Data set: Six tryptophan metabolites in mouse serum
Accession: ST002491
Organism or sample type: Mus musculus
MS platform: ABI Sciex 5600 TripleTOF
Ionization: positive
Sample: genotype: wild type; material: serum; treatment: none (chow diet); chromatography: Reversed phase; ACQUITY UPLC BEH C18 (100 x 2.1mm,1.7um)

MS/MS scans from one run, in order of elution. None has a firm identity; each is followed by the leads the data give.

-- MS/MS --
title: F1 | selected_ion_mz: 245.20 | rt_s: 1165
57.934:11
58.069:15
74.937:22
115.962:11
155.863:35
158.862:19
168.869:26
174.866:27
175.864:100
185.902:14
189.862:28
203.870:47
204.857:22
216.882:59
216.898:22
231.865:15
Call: Reads as inorganic or metal-containing ion. This scan alone may not settle the call. Estimated probability 0.78.

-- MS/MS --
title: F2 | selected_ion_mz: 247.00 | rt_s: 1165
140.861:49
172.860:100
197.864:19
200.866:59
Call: Reads as inorganic or metal-containing ion. This scan alone may not settle the call. Estimated probability 0.78.

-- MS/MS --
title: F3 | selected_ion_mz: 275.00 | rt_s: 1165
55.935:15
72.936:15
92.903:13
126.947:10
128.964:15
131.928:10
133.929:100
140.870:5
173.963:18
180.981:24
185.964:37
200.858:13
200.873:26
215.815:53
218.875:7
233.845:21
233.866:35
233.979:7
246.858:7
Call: Reads as inorganic or metal-containing ion. This scan alone may not settle the call. Estimated probability 0.78.

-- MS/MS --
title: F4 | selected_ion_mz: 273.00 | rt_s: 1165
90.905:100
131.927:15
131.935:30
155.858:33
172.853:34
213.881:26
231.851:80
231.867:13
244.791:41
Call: Reads as inorganic or metal-containing ion. This scan alone may not settle the call. Estimated probability 0.78.

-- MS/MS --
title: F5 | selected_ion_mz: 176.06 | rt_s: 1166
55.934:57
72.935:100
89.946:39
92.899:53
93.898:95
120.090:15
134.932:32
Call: Reads as inorganic or metal-containing ion. Estimated probability 0.80.

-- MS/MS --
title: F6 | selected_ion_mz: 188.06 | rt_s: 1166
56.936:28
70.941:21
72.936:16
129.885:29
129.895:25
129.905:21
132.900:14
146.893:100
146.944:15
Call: Reads as inorganic or metal-containing ion. This scan alone may not settle the call. Estimated probability 0.78.

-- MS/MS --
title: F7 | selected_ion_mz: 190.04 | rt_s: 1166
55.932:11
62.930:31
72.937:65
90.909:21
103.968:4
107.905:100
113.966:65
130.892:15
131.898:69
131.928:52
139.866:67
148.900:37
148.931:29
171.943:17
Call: Reads as inorganic or metal-containing ion. This scan alone may not settle the call. Estimated probability 0.78.

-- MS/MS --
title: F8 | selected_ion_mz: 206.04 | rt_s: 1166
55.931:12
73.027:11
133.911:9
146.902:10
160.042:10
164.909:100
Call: Reads as inorganic or metal-containing ion. This scan alone may not settle the call. Estimated probability 0.78.

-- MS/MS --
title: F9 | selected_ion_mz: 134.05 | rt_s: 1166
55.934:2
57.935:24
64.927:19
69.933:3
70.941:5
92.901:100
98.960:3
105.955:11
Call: Reads as inorganic or metal-containing ion. Estimated probability 0.80.

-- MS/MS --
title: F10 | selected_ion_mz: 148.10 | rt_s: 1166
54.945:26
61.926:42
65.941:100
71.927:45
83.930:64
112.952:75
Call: Reads as inorganic or metal-containing ion. This scan alone may not settle the call. Estimated probability 0.78.

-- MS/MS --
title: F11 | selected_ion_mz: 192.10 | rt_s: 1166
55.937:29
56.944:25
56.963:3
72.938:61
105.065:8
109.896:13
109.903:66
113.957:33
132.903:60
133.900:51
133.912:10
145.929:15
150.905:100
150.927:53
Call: Reads as inorganic or metal-containing ion. Estimated probability 0.80.

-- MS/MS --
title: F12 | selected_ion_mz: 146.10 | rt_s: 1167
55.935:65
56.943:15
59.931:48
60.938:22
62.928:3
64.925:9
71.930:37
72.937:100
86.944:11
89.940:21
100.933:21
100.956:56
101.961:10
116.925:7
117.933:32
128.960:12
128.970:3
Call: Reads as inorganic or metal-containing ion. Estimated probability 0.80.

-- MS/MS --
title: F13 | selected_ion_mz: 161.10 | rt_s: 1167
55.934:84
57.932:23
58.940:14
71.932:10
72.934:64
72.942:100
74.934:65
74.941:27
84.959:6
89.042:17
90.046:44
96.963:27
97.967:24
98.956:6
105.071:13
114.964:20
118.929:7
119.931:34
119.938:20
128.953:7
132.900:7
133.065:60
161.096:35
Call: Reads as inorganic or metal-containing ion. This scan alone may not settle the call. Estimated probability 0.78. The spectrum may be mixed.

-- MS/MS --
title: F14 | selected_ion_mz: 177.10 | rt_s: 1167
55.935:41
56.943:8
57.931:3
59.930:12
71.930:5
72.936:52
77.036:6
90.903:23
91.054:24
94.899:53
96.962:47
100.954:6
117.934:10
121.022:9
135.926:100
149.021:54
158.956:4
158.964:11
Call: Reads as inorganic or metal-containing ion. This scan alone may not settle the call. Estimated probability 0.78.

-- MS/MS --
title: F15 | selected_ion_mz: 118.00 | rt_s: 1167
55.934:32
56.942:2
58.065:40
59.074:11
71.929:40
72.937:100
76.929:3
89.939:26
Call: Reads as inorganic or metal-containing ion. Estimated probability 0.80.
